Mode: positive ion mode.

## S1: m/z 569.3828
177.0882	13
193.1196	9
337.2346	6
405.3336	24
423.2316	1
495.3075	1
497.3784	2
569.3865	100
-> Composition C35H53O6+; not identified further. This scan alone may not settle the call. Observed at 494 s.

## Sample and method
Sample origin: Vaccinium macrocarpon
Acquired on: Orbitrap Fusion
Material: leaf
Setting: botanical garden, adult live plants
Project: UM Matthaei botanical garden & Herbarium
